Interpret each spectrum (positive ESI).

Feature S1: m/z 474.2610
72.0816 / 6 <C4H10N+>
100.0761 / 4
123.0443 / 27 <C7H7O2+ (piece *Cc1ccc(O)c(O)c1)>
165.0546 / 26 <C9H9O3+ (piece *C(=O)CCc1ccc(O)c(O)c1)>
222.1124 / 100 <C12H16NO3+ (piece *CCCNC(=O)CCc1ccc(O)c(O)c1)>
236.1279 / 8 <C13H18NO3+ (piece *CCCCNC(=O)CCc1ccc(O)c(O)c1)>
293.1857 / 2
474.2596 / 78 <precursor>
-> [M+H]+ of C25H35N3O6, probably Di-dihydrocaffeoyl spermidine, O=C(CCc1ccc(O)c(O)c1)NCCCCNCCCNC(=O)CCc1ccc(O)c(O)c1. It comes off at 75 s.
Structure candidates for C25H35N3O6 [M+H]+, most likely first: Di-dihydrocaffeoyl spermidine, O=C(CCc1ccc(O)c(O)c1)NCCCCNCCCNC(=O)CCc1ccc(O)c(O)c1 (0.82); NCCCCN(CCCNC(=O)CCc1ccc(O)c(O)c1)C(=O)CCc1ccc(O)c(O)c1 (0.06); NCCCNCCCCN(C(=O)CCc1ccc(O)c(O)c1)C(=O)CCc1ccc(O)c(O)c1 (0.03); NCCCN(CCCCNC(=O)CCc1ccc(O)c(O)c1)C(=O)CCc1ccc(O)c(O)c1 (0.03); none of these (0.06)

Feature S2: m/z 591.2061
124.9527 / 2
175.0368 / 8 <C8H8NaO3+>
213.0091 / 2
219.0622 / 6
232.0704 / 34 <C11H13NaO4+•>
351.1044 / 17 <C15H20NaO8+>
363.1007 / 3
365.1217 / 15 <C16H22NaO8+>
429.1522 / 11 <C21H26NaO8+ loss of C6H10O5>
474.5779 / 3
480.0371 / 3
591.2038 / 100 <precursor>
-> [M+Na]+ of C27H36O13; a weak lead is Citrusin B, COc1cc(C(O)C(CO)Oc2c(OC)cc(C=CCO)cc2OC)ccc1OC1OC(CO)C(O)C(O)C1O or something close to it. It comes off at 76 s.
Structure candidates for C27H36O13 [M+Na]+, most likely first: Citrusin B, COc1cc(C(O)C(CO)Oc2c(OC)cc(C=CCO)cc2OC)ccc1OC1OC(CO)C(O)C(O)C1O (0.59); none of these (0.41)

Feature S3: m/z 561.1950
113.0216 / 5 <C3H6NaO3+>
148.1798 / 4
151.9480 / 4
185.0419 / 5 <C6H10NaO5+>
201.0357 / 5
202.0600 / 13 <C10H11NaO3+•>
203.0524 / 16 <C6H12NaO6+>
265.2796 / 4
454.8092 / 3
561.1940 / 100 <precursor>
-> [M+Na]+ of C26H34O12; a weak lead is COc1cc(C(OC2OC(CO)C(O)C(O)C2O)C(CO)Oc2ccc(C=CCO)cc2OC)ccc1O or something close to it. Likely class: Organooxygen compounds. It comes off at 76 s.
Structure candidates for C26H34O12 [M+Na]+, most likely first: COc1cc(C(OC2OC(CO)C(O)C(O)C2O)C(CO)Oc2ccc(C=CCO)cc2OC)ccc1O (0.23); COc1ccc(C(OC2OC(CO)C(O)C(O)C2O)C(CO)Oc2ccc(C=CCO)cc2OC)cc1O (0.10); Citrusin A, COc1cc(C=CCO)ccc1OC(CO)C(O)c1ccc(OC2OC(CO)C(O)C(O)C2O)c(OC)c1 (0.06); COc1cc(C(O)C(COC2OC(CO)C(O)C(O)C2O)Oc2ccc(C=CCO)cc2OC)ccc1O (0.05); none of these (0.56)

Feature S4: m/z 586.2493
93.0340 / 11 <C6H5O+>
93.0706 / 4
95.0500 / 3
103.1021 / 3
105.0704 / 3
106.0414 / 11 <C7H6O+•>
121.0649 / 17 <C8H9O+>
125.0600 / 8 <C7H9O2+>
133.0646 / 4
143.1889 / 3
149.0598 / 40 <C9H9O2+>
153.0908 / 13 <C9H13O2+>
161.0596 / 4 <C10H9O2+>
168.8507 / 3
177.0544 / 21 <C10H9O3+>
181.0857 / 27 <C10H13O3+>
191.0699 / 14 <C11H11O3+>
193.0850 / 4
209.0806 / 100 <C11H13O4+>
264.1650 / 3
486.5315 / 3
563.7949 / 3
-> [M+NH4]+ of C27H36O13; a weak lead is Citrusin B, COc1cc(C(O)C(CO)Oc2c(OC)cc(C=CCO)cc2OC)ccc1OC1OC(CO)C(O)C(O)C1O or something close to it. It comes off at 76 s.
Structure candidates for C27H36O13 [M+NH4]+, most likely first: Citrusin B, COc1cc(C(O)C(CO)Oc2c(OC)cc(C=CCO)cc2OC)ccc1OC1OC(CO)C(O)C(O)C1O (0.30); Guaiacylglycerol beta-sinapyl ether 7-O-glucoside, COc1cc(C(OC2OC(CO)C(O)C(O)C2O)C(CO)Oc2c(OC)cc(C=CCO)cc2OC)ccc1O (0.11); COc1cc(C(O)C(CO)Oc2c(OC)cc(C=CCOC3OC(CO)C(O)C(O)C3O)cc2OC)ccc1O (0.03); none of these (0.56)

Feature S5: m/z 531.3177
58.0659 / 3
84.0814 / 3
100.0760 / 5 <C5H10NO+>
112.1123 / 8 <C7H14N+>
123.0440 / 20 <C7H7O2+ (piece *Cc1ccc(O)c(O)c1)>
129.1387 / 3
165.0543 / 20 <C9H9O3+ (piece *C(=O)CCc1ccc(O)c(O)c1)>
222.1121 / 100 <C12H16NO3+ (piece *CCCNC(=O)CCc1ccc(O)c(O)c1)>
293.1854 / 43 <C16H25N2O3+ (piece *CCCCNCCCNC(=O)CCc1ccc(O)c(O)c1)>
531.3170 / 70 <precursor>
-> [M+H]+ of C28H42N4O6, probably Kukoamine A, O=C(CCc1ccc(O)c(O)c1)NCCCNCCCCNCCCNC(=O)CCc1ccc(O)c(O)c1. It comes off at 77 s.
Structure candidates for C28H42N4O6 [M+H]+, most likely first: Kukoamine A, O=C(CCc1ccc(O)c(O)c1)NCCCNCCCCNCCCNC(=O)CCc1ccc(O)c(O)c1 (0.82); Kukoamine B, NCCCN(CCCCNCCCNC(=O)CCc1ccc(O)c(O)c1)C(=O)CCc1ccc(O)c(O)c1 (0.14); none of these (0.04)

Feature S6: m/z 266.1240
55.0551 / 3
58.0660 / 4
72.0816 / 13
81.0706 / 7 <C6H9+ loss of C4H11NO7>
83.0862 / 4
84.0816 / 8
87.0083 / 31 <C3H3O3+ loss of C7H17NO4>
91.9697 / 5
99.0810 / 5 <C6H11O+ loss of C4H9NO6>
100.0759 / 4
105.0188 / 38 <C3H5O4+ loss of C7H15NO3>
109.0651 / 6 <C7H9O+ loss of C3H11NO6>
112.1124 / 30
123.0443 / 100 <C7H7O2+ loss of C3H13NO5>
127.0758 / 14 <C7H11O2+ loss of C3H9NO5>
129.1387 / 26
137.0598 / 7 <C8H9O2+ loss of C2H11NO5>
145.0286 / 7 <C9H5O2+ loss of CH15NO5>
165.0547 / 8 <C9H9O3+ loss of CH11NO4>
177.0548 / 28 <C10H9O3+ loss of H11NO4>
222.1123 / 45
231.0861 / 33 <C10H15O6+ loss of H2O + NH3>
-> Best ion formula, uncertain: C10H20NO7+. It comes off at 78 s.

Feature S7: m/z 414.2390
56.9107 / 3
72.0815 / 4 <C4H10N+>
74.0181 / 3
85.0289 / 3
105.0339 / 26 <C7H5O+>
123.0441 / 4
145.0286 / 5 <C9H5O2+>
162.0912 / 65 <C10H12NO+>
163.0389 / 100 <C9H7O3+>
236.1287 / 7 <C13H18NO3+ loss of C10H14N2O>
369.1176 / 8
396.8546 / 3
414.2380 / 47 <precursor>
-> C23H32N3O4+; most likely C23H31N3O4 as [M+H]+. No structure assigned. This scan alone may not settle the call. It comes off at 78 s.
Structure candidates for C23H31N3O4 [M+H]+, most likely first: O=C(CCc1ccc(O)c(O)c1)NCCCNCCCCNC(=O)c1ccccc1 (in silico) (0.16); none of these (0.84)

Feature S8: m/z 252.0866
87.0083 / 4
103.0545 / 4
118.0654 / 6 <C8H8N+ loss of C4H6O5>
120.0810 / 100 <C8H10N+ phenylalanine immonium>
146.0600 / 16 <C9H8NO+ loss of C3H6O4>
166.0861 / 4
188.0706 / 28 <C11H10NO2+ loss of CH2O2 + H2O>
206.0811 / 69 <C11H12NO3+ loss of CH2O2>
-> [M+H]+ of C12H13NO5, probably n-carboxyacetyl-d-phenylalanine, O=C(O)CC(=O)NC(Cc1ccccc1)C(=O)O. It comes off at 79 s.
Structure candidates for C12H13NO5 [M+H]+, most likely first: n-carboxyacetyl-d-phenylalanine, O=C(O)CC(=O)NC(Cc1ccccc1)C(=O)O (0.75); none of these (0.25)

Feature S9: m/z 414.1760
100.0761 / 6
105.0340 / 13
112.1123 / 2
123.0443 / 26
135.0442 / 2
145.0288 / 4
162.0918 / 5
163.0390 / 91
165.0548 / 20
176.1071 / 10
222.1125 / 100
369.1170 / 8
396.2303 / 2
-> Ranked ion formulas (unconfirmed): C19H28NO9+, score 0.81. Assuming C19H28NO9+: main product ions: 222.1125 C12H16NO3+, 176.1071 C11H14NO+, 165.0548 C9H9O3+, 163.0390 C9H7O3+, 162.0918 C10H12NO+, 145.0288 C9H5O2+, 123.0443 C7H7O2+, 105.0340 C7H5O+. It comes off at 80 s.

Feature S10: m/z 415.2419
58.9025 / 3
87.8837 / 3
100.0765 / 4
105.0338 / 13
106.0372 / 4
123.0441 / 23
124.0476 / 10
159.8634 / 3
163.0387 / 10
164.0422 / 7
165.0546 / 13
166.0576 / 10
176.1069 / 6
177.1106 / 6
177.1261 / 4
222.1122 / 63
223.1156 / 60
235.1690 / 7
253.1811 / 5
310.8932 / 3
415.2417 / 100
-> Best ion formula, uncertain: C23H32N3O4+. What was isolated is the M+1 isotope of that ion. It comes off at 81 s.

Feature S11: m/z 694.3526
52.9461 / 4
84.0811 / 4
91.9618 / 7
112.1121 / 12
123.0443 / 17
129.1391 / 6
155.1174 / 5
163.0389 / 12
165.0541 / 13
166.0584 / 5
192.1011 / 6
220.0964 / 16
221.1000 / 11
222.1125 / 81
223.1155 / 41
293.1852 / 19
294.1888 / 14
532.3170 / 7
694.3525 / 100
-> [M+H]+ of C37H48N4O9, probably O=C(C=Cc1ccc(O)c(O)c1)NCCCN(CCCCNCCCNC(=O)CCc1ccc(O)c(O)c1)C(=O)CCc1ccc(O)c(O)c1. What was isolated is the M+1 isotope of that ion. It comes off at 83 s.

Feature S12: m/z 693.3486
58.0658 / 2
84.0815 / 3
112.1123 / 9 <C7H14N+>
113.0710 / 2
123.0441 / 16 <C7H7O2+ (piece *Cc1ccc(O)c(O)c1)>
129.1388 / 3
155.1180 / 8 <C8H15N2O+>
163.0387 / 22 <C9H7O3+ caffeoyl acylium>
165.0546 / 15 <C9H9O3+>
192.1020 / 7 <C11H14NO2+>
219.1134 / 2
220.0967 / 25 <C12H14NO3+>
221.1288 / 6 <C12H17N2O2+>
222.1121 / 100 <C12H16NO3+>
236.1270 / 3
263.1756 / 3
291.1701 / 6 <C16H23N2O3+>
293.1853 / 33 <C16H25N2O3+ (piece *CCCCNCCCNC(=O)CCc1ccc(O)c(O)c1)>
531.3152 / 8
557.2997 / 3
665.3543 / 2
693.3478 / 95 <precursor>
-> [M+H]+ of C37H48N4O9, probably O=C(C=Cc1ccc(O)c(O)c1)NCCCN(CCCCNCCCNC(=O)CCc1ccc(O)c(O)c1)C(=O)CCc1ccc(O)c(O)c1. It comes off at 83 s.
Structure candidates for C37H48N4O9 [M+H]+, most likely first: O=C(C=Cc1ccc(O)c(O)c1)NCCCN(CCCCNCCCNC(=O)CCc1ccc(O)c(O)c1)C(=O)CCc1ccc(O)c(O)c1 (0.76); none of these (0.24)

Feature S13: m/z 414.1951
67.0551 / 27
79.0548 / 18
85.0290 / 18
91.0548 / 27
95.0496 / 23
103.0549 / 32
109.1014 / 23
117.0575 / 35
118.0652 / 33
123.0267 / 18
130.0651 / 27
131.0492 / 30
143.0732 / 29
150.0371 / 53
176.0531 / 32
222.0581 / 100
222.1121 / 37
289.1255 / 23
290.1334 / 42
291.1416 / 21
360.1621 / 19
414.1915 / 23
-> Ranked ion formulas (unconfirmed): C20H32NO6S+, score 0.64. Assuming C20H32NO6S+: main product ions: 360.1621 C20H26NO3S+, 291.1416 C17H23O2S+, 289.1255 C17H21O2S+, 222.1121 C12H16NO3+, 222.0581 C11H12NO2S+, 176.0531 C10H10NS+, 150.0371 C8H8NS+, 131.0492 C9H7O+, 130.0651 C9H8N+, 123.0267 C7H7S+, 118.0652 C8H8N+, 109.1014 C8H13+, 103.0549 C8H7+, 95.0496 C6H7O+, 91.0548 C7H7+, 85.0290 C4H5O2+, 79.0548 C6H7+, 67.0551 C5H7+. It comes off at 86 s.

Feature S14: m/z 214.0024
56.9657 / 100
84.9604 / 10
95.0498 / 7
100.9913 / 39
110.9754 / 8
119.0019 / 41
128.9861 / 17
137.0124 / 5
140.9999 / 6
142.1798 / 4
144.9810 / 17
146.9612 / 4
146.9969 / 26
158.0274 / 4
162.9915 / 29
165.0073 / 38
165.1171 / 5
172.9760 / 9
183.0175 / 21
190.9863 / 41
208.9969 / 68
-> Likely calcium adduct ion: CaC6H8NO5+. It comes off at 87 s.

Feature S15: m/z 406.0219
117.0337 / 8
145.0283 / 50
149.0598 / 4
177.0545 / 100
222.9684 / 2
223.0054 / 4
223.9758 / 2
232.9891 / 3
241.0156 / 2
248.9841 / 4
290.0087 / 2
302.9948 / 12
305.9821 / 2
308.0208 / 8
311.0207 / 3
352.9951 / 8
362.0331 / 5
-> Unknown. It comes off at 88 s.

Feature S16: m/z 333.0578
117.0337 / 6 <C8H5O+>
145.0284 / 51 <C9H5O2+ loss of C5H9NaO6>
149.0600 / 4
157.0107 / 57 <C4H6NaO5+ loss of C10H8O3>
177.0545 / 100 <C10H9O3+ feruloyl acylium>
199.0365 / 67 <C10H8NaO3+ loss of C4H6O5>
217.0478 / 3
223.0611 / 2
284.8731 / 3
301.1337 / 2
333.0577 / 39 <precursor>
-> [M+Na]+ of C14H14O8, probably feruloyl malate, COc1cc(C=CC(=O)OC(CC(=O)O)C(=O)O)ccc1O. It comes off at 88 s.
Structure candidates for C14H14O8 [M+Na]+, most likely first: feruloyl malate, COc1cc(C=CC(=O)OC(CC(=O)O)C(=O)O)ccc1O (0.83); none of these (0.17)

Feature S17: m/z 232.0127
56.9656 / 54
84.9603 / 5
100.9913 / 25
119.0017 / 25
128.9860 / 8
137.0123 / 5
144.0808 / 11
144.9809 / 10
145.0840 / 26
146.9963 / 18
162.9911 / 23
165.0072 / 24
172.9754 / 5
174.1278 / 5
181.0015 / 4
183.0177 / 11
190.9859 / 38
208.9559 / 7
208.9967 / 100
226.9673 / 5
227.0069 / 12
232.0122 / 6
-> Likely calcium adduct ion: CaC6H10NO6+. It comes off at 89 s.

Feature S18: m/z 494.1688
105.0702 / 23 <C8H9+>
115.0546 / 3
133.0647 / 35 <C9H9O+>
143.0602 / 2
161.0595 / 100 <C10H9O2+>
193.0857 / 77 <C11H13O3+>
-> C20H32NO11S+; most likely C20H28O11S as [M+NH4]+. No structure assigned. Another ion of the same compound would help confirm this. It comes off at 90 s.

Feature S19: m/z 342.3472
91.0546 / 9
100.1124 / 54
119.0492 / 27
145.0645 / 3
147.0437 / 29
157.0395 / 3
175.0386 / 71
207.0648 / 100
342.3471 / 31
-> Low-mass fragments fit 100.1124 C6H14N+, 91.0546 C7H7+. It comes off at 92 s.

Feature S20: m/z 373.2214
67.0550 / 7 <C5H7+>
69.0706 / 8 <C5H9+>
81.0704 / 13 <C6H9+>
83.0496 / 11 <C5H7O+>
83.0860 / 7 <C6H11+>
85.0289 / 10 <C4H5O2+>
95.0858 / 27 <C7H11+>
107.0859 / 15 <C8H11+>
109.0649 / 7 <C7H9O+>
109.1014 / 96 <C8H13+>
119.0857 / 36 <C9H11+>
121.1011 / 9 <C9H13+>
123.0804 / 11 <C8H11O+>
123.1168 / 7 <C9H15+>
133.1016 / 15 <C10H13+>
135.1167 / 100 <C10H15+>
137.0961 / 17 <C9H13O+>
149.1323 / 6 <C11H17+>
151.1479 / 13 <C11H19+>
175.1478 / 44 <C13H19+ loss of C6H14O7>
193.1584 / 64 <C13H21O+ loss of C6H12O6>
211.1689 / 82 <C13H23O2+ loss of C6H10O5>
-> C19H33O7+; most likely C19H32O7 as [M+H]+. No structure assigned. Likely class: Fatty Acyls. It comes off at 92 s.
Structure candidates for C19H32O7 [M+H]+, most likely first: CC1=CC(=O)CC(C)(C)C1CCC(C)OC1OC(CO)C(O)C(O)C1O (0.12); none of these (0.88)

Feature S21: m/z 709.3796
77.9535 / 2
84.0815 / 2
100.0763 / 6 <C5H10NO+>
112.1124 / 7 <C7H14N+>
123.0444 / 17 <C7H7O2+>
137.0597 / 8 <C8H9O2+>
165.0546 / 20 <C9H9O3+>
221.1284 / 7 <C12H17N2O2+>
222.1125 / 100 <C12H16NO3+>
236.1278 / 10 <C13H18NO3+>
240.0933 / 2
250.1448 / 4
293.1855 / 18 <C16H25N2O3+>
307.8670 / 3
308.1704 / 2
471.2441 / 4 <C21H35N4O8+>
531.3083 / 3
651.6993 / 2
709.3817 / 56 <precursor>
-> C38H53N4O9+; most likely C38H52N4O9 as [M+H]+. No structure assigned. It comes off at 93 s.

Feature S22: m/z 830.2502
91.0547 / 5 <C7H7+>
117.0337 / 4
119.0493 / 19 <C8H7O+>
124.0397 / 19 <C6H6NO2+>
145.0285 / 32 <C9H5O2+>
147.0439 / 19 <C9H7O2+>
175.0389 / 52 <C10H7O3+>
177.0546 / 100 <C10H9O3+>
207.0651 / 96 <C11H11O4+>
321.0969 / 4 <C16H17O7+>
339.1073 / 7 <C16H19O8+>
707.2135 / 2
-> Best ion formula, uncertain: C39H44NO19+. It comes off at 93 s.

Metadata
Sample origin: Solanum tuberosum
Mass spectrometer: Orbitrap
Study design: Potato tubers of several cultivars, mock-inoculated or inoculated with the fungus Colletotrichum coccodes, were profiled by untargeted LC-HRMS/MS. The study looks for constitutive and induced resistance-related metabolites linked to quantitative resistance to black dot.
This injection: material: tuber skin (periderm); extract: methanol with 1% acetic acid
